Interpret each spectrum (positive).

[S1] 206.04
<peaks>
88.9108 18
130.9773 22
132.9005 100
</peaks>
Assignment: Likely inorganic or metal-containing ion. This scan alone may not settle the call. Retention 0.0 min.

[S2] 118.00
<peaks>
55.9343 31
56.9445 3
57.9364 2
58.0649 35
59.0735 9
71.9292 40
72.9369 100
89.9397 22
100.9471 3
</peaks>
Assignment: Likely inorganic or metal-containing ion. Retention 0.0 min.

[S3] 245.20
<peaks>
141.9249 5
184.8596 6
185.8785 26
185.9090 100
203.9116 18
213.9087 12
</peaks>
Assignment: Likely inorganic or metal-containing ion. This scan alone may not settle the call. Retention 0.0 min.

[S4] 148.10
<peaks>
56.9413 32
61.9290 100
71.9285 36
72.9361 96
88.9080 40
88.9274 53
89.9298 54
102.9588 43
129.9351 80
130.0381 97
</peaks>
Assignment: Likely inorganic or metal-containing ion. This scan alone may not settle the call. Retention 0.1 min.

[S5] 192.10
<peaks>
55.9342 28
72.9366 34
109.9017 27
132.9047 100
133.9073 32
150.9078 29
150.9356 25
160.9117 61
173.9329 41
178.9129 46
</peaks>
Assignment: Likely inorganic or metal-containing ion. Retention 0.1 min.

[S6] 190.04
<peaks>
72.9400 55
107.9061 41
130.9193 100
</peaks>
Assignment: Likely inorganic or metal-containing ion. This scan alone may not settle the call. Retention 0.1 min.

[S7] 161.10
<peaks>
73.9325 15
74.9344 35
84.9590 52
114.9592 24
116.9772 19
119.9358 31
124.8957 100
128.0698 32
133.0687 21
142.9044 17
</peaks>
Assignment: Likely inorganic or metal-containing ion. This scan alone may not settle the call. Retention 0.1 min.

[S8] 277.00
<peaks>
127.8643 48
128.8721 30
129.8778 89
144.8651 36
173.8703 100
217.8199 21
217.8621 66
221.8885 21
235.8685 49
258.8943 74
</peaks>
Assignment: Likely inorganic or metal-containing ion. Retention 0.1 min.

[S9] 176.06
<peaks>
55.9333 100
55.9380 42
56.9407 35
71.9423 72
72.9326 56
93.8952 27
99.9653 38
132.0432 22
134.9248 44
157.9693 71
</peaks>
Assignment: Likely inorganic or metal-containing ion. This scan alone may not settle the call. Retention 0.2 min.

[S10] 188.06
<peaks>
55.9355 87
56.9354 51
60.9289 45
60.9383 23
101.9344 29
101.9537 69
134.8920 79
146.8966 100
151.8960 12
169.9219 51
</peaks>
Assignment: Likely inorganic or metal-containing ion. This scan alone may not settle the call. Retention 0.2 min.

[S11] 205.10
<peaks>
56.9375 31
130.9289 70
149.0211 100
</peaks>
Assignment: Likely inorganic or metal-containing ion. This scan alone may not settle the call. Retention 0.2 min.

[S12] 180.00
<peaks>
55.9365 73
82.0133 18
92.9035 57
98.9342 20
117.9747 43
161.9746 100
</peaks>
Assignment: Likely inorganic or metal-containing ion. This scan alone may not settle the call. Retention 0.2 min.

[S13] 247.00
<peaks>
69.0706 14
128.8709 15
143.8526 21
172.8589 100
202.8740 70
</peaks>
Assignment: Likely inorganic or metal-containing ion. This scan alone may not settle the call. Retention 0.2 min.

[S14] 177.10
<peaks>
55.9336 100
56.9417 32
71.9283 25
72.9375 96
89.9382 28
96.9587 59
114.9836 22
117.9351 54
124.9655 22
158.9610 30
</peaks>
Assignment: Likely inorganic or metal-containing ion. Retention 0.3 min.

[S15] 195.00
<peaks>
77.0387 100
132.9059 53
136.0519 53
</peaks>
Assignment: Likely inorganic or metal-containing ion. This scan alone may not settle the call. Retention 0.3 min.

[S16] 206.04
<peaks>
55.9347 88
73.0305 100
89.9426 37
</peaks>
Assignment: Likely inorganic or metal-containing ion. This scan alone may not settle the call. Retention 0.3 min.

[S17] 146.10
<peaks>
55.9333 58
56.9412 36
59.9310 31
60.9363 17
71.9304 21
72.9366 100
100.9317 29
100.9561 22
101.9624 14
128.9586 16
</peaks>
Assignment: Likely inorganic or metal-containing ion. Retention 0.3 min.

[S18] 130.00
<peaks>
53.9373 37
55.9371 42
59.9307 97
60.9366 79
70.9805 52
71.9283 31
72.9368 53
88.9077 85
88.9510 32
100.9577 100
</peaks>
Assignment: Likely inorganic or metal-containing ion. Retention 0.3 min.

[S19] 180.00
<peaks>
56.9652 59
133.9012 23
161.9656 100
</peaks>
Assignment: Likely inorganic or metal-containing ion. This scan alone may not settle the call. Retention 0.3 min.

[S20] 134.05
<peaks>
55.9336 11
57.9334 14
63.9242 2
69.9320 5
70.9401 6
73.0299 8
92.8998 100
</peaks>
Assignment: Likely inorganic or metal-containing ion. Retention 0.3 min.

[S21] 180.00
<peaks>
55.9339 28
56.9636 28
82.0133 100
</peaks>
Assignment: Likely inorganic or metal-containing ion. This scan alone may not settle the call. Retention 0.3 min.

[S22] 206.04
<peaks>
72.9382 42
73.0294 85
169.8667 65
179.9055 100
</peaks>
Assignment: Likely inorganic or metal-containing ion. This scan alone may not settle the call. Retention 0.4 min.

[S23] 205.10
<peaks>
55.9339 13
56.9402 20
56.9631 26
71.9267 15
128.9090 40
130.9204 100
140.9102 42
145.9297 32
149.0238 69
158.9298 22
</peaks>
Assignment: Likely inorganic or metal-containing ion. This scan alone may not settle the call. Retention 0.4 min.

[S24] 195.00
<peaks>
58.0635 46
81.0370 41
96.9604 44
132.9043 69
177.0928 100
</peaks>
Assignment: Likely inorganic or metal-containing ion. This scan alone may not settle the call. Retention 0.4 min.

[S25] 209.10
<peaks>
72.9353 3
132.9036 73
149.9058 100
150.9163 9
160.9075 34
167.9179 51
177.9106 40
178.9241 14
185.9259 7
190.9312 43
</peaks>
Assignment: Likely inorganic or metal-containing ion. Retention 0.4 min.

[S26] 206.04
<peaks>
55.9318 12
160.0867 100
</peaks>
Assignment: Likely inorganic or metal-containing ion. This scan alone may not settle the call. Retention 0.4 min.

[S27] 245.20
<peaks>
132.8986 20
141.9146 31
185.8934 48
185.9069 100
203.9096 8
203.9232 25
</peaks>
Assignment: Likely inorganic or metal-containing ion. This scan alone may not settle the call. Retention 0.4 min.

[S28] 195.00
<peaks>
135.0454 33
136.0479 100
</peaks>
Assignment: Likely inorganic or metal-containing ion. This scan alone may not settle the call. Retention 0.5 min.

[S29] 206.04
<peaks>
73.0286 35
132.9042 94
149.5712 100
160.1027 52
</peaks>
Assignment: Likely inorganic or metal-containing ion. This scan alone may not settle the call. Retention 0.5 min.

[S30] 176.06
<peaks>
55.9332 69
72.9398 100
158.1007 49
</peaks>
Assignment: Likely inorganic or metal-containing ion. This scan alone may not settle the call. Retention 0.6 min.

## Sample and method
Instrument: ABI Sciex 5600 TripleTOF
This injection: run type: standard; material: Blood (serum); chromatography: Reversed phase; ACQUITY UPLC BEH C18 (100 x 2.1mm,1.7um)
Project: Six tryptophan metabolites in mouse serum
